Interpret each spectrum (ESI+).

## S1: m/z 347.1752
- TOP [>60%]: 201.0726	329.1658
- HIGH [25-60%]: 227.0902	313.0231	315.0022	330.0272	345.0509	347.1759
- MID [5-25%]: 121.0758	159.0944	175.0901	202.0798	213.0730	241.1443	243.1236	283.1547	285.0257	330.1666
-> By mass alone: 121.0758 C7H9N2+. It comes off at 3.9 min.

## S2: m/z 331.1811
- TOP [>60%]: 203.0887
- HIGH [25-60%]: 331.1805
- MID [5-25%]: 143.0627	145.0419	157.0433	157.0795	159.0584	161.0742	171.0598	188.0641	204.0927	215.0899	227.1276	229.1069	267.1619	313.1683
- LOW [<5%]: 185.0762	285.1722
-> Tentative formulas, best first: C14H27N4O3S+ 0.44. It comes off at 4.0 min.

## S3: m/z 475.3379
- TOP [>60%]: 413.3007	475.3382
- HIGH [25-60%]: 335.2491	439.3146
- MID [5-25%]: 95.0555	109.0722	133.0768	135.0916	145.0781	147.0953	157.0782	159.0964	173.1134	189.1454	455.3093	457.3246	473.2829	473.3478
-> By mass alone: 135.0916 C8H11N2+. It comes off at 4.1 min.

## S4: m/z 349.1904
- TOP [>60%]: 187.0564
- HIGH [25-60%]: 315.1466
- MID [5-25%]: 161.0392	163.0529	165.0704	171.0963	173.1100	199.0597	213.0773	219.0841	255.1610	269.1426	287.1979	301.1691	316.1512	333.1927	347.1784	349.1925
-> No annotation. It comes off at 4.1 min.

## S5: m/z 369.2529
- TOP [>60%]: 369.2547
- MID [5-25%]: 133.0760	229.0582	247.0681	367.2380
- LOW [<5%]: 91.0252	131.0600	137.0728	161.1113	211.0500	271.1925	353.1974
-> By mass alone: 133.0760 C8H9N2+, 131.0600 C8H7N2+. It comes off at 4.3 min.

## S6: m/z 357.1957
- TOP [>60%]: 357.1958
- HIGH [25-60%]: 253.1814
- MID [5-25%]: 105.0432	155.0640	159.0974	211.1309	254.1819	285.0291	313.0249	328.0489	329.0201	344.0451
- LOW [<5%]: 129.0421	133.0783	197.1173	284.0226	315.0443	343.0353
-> No annotation. It comes off at 4.3 min.

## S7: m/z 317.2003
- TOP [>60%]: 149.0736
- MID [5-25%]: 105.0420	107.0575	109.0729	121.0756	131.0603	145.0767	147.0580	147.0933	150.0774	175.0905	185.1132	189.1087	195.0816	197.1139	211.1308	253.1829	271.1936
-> Precursor loses CH2O2 to 271.1936, CH2O2 + H2O to 253.1829. By mass alone: 131.0603 C8H7N2+, 121.0756 C7H9N2+. It comes off at 4.4 min.

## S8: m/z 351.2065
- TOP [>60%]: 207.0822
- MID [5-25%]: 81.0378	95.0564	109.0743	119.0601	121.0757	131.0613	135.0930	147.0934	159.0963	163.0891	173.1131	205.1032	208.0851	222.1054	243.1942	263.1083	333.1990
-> Tentative composition C22H27N2O2+. This scan alone may not settle the call. It comes off at 4.4 min.

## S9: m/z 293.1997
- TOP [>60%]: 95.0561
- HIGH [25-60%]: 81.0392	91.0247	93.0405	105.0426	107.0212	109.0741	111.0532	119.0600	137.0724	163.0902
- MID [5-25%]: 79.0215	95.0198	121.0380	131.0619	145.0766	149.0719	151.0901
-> By mass alone: 119.0600 C7H7N2+. It comes off at 4.5 min.

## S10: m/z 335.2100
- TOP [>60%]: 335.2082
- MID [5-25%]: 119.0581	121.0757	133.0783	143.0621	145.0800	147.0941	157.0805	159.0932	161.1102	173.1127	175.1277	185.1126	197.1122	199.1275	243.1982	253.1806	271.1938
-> Precursor loses CH2O2 + H2O to 271.1938. By mass alone: 121.0757 C7H9N2+. It comes off at 4.6 min.

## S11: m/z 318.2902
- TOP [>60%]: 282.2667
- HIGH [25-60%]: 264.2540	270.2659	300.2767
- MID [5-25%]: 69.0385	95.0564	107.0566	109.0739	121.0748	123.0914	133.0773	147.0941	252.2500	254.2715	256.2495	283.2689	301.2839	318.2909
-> By mass alone: 123.0914 C7H11N2+. It comes off at 4.7 min.

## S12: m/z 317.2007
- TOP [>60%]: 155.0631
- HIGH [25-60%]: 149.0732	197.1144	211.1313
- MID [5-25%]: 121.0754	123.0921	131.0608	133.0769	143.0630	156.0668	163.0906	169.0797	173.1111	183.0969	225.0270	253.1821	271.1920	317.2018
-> By mass alone: 131.0608 C8H7N2+, 123.0921 C7H11N2+. It comes off at 4.8 min.

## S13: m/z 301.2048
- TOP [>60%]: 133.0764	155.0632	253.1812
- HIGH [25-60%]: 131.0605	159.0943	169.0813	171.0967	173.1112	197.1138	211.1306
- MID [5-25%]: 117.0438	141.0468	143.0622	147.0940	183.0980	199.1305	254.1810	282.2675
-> No confident match or formula. It comes off at 4.8 min.

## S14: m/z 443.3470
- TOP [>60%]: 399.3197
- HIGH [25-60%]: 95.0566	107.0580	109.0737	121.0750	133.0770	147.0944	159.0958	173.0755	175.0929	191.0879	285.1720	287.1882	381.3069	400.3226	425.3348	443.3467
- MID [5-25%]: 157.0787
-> Precursor loses H2O to 425.3348. It comes off at 4.8 min.

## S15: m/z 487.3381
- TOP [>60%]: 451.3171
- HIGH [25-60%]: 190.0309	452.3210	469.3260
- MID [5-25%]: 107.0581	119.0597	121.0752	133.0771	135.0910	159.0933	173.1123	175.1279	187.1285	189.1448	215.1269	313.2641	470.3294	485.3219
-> Precursor loses H2O to 469.3260, 2 H2O to 451.3171. It comes off at 4.9 min.

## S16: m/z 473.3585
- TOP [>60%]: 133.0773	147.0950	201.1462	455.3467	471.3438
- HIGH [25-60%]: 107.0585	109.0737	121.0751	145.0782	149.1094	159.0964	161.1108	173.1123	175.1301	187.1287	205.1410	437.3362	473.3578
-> Precursor loses H2O to 455.3467, 2 H2O to 437.3362. It comes off at 5.0 min.

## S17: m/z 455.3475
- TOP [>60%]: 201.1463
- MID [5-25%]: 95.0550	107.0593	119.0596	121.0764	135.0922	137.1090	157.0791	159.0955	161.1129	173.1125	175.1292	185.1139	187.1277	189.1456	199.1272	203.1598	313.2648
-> By mass alone: 121.0764 C7H9N2+. It comes off at 5.0 min.

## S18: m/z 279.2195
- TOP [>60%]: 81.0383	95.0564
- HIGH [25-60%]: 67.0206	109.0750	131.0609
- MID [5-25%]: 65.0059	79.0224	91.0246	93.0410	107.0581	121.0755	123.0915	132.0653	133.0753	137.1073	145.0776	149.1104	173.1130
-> By mass alone: 137.1073 C8H13N2+, 123.0915 C7H11N2+. It comes off at 5.1 min.

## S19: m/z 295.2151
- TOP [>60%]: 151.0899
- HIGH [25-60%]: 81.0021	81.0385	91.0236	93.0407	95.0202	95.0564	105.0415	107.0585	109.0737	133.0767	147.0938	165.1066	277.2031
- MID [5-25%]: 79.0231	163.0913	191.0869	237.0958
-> Precursor loses H2O to 277.2031. It comes off at 5.2 min.

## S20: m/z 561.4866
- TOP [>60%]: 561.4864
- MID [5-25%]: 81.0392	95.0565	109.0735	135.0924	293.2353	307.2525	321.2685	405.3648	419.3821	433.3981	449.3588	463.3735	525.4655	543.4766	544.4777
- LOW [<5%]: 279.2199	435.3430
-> Precursor loses 2 H2O to 525.4655. It comes off at 5.3 min.

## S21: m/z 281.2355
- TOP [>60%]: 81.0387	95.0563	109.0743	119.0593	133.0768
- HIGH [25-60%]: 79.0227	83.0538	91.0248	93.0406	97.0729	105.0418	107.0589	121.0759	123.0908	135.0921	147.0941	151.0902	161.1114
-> By mass alone: 135.0921 C8H11N2+. It comes off at 5.3 min.

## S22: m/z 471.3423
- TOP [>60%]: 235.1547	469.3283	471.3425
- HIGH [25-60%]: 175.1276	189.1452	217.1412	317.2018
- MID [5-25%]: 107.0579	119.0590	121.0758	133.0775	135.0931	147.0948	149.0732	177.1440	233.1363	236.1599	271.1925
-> By mass alone: 121.0758 C7H9N2+. It comes off at 5.3 min.

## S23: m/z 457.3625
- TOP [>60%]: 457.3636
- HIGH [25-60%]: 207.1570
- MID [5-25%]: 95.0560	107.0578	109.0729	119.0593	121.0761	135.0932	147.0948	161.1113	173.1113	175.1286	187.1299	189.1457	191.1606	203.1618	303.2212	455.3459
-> By mass alone: 121.0761 C7H9N2+. It comes off at 5.5 min.

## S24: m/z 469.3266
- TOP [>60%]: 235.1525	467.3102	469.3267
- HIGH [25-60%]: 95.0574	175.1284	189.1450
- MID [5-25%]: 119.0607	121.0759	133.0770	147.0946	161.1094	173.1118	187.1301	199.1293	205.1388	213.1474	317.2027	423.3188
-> By mass alone: 121.0759 C7H9N2+, 119.0607 C7H7N2+. It comes off at 5.5 min.

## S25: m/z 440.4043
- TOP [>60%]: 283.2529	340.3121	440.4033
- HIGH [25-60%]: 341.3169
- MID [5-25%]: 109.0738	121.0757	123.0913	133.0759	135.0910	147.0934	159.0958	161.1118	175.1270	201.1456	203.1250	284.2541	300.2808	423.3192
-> By mass alone: 133.0759 C8H9N2+, 123.0913 C7H11N2+, 121.0757 C7H9N2+. It comes off at 5.6 min.

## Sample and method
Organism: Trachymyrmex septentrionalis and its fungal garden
Mass spectrometer: impact HD
Material: fungus garden
Extract: dichloromethane:methanol 2:1
Latitude and longitude as deposited: 34.69 N, 78.62 W
Chamber: top
Study: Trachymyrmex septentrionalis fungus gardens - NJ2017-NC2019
